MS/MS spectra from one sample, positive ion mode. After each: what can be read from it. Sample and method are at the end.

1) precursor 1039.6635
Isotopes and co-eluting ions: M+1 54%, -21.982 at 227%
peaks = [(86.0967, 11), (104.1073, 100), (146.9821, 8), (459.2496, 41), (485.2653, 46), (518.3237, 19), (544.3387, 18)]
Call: Small ions: 104.1073 C5H14NO+, 86.0967 C5H12N+. Possible markers: 104.1073 (choline). It comes off at 3.3 min. CE 27.5.

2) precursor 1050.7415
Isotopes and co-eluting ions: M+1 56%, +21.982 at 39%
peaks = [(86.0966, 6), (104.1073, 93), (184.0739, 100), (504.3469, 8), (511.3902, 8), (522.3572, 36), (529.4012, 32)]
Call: Small ions: 104.1073 C5H14NO+, 86.0966 C5H12N+. Possible markers: 104.1073 (choline). It comes off at 3.3 min. CE 27.5.

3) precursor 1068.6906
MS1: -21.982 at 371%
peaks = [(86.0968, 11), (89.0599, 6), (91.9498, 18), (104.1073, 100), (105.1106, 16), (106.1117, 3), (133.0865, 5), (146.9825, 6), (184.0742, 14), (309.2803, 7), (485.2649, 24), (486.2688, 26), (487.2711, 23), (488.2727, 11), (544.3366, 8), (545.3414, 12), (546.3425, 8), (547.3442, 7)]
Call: Small ions: 104.1073 C5H14NO+, 89.0599 C4H9O2+, 86.0968 C5H12N+. Possible markers: 104.1073 (choline). It comes off at 3.3 min. CE 27.5.

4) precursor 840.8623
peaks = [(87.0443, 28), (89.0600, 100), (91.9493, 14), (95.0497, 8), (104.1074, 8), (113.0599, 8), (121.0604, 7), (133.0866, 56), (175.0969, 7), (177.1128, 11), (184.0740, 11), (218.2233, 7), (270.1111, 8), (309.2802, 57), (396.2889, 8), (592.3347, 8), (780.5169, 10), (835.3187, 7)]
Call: Small ions: 104.1074 C5H14NO+, 89.0600 C4H9O2+, 87.0443 C4H7O2+. Possible markers: 89.0600 (polyethylene glycol unit). It comes off at 3.3 min. CE 27.5.

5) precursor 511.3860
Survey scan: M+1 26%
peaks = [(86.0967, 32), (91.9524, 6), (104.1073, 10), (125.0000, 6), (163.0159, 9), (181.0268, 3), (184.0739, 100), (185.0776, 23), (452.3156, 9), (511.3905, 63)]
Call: Ion formula probably C25H56N2O6P+. A better scan would help confirm this. It comes off at 3.3 min. CE 27.5.
Fragment ions: 86.0967 = C5H12N+; 104.1073 = C5H14NO+; 125.0000 = C2H6O4P+; 163.0159 = C5H8O4P+; 184.0739 = C5H15NO4P+; 452.3156 = C22H47NO6P+; 511.3905 = C25H56N2O6P+ (precursor)

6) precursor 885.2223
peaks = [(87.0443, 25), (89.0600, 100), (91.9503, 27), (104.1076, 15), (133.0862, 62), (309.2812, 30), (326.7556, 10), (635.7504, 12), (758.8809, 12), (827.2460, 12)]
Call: Small ions: 104.1076 C5H14NO+, 89.0600 C4H9O2+, 87.0443 C4H7O2+. Possible markers: 104.1076 (choline), 89.0600 (polyethylene glycol unit). It comes off at 3.3 min. CE 27.5.

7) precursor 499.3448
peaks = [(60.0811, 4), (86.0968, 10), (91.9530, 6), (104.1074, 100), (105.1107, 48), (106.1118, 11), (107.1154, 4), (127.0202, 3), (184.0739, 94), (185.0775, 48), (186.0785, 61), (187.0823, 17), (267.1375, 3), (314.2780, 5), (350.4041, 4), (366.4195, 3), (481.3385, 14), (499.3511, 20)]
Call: Precursor loses H2O to 481.3385. Small ions: 104.1074 C5H14NO+, 86.0968 C5H12N+. Possible markers: 104.1074 (choline). It comes off at 3.3 min. CE 27.5.

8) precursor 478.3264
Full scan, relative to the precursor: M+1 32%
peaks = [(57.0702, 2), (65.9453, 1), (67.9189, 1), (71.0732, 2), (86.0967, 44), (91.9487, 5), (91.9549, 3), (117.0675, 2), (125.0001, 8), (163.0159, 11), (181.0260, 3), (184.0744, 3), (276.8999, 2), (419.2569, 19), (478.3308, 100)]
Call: Likely the lipid LPC 16:0 (C24H50NO7P, [M+H-H2O]+). It comes off at 3.4 min. CE 27.5.
Fragment ions: 86.0967 = C5H12N+; 125.0001 = C2H6O4P+; 163.0159 = C5H8O4P+; 181.0260 = C5H10O5P+; 184.0744 = C5H15NO4P+; 419.2569 = C21H40O6P+; 478.3308 = C24H49NO6P+ (precursor)

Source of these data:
Sample origin: Mus musculus
MS platform: Thermo Q Exactive Orbitrap
This injection: material: blood plasma; medium: control diet; treatment: vehicle; chromatography: Reversed phase; Thermo Acclaim C30 (150 x 2.1mm,3um); sample source: Plasma; diet: ctrl
Data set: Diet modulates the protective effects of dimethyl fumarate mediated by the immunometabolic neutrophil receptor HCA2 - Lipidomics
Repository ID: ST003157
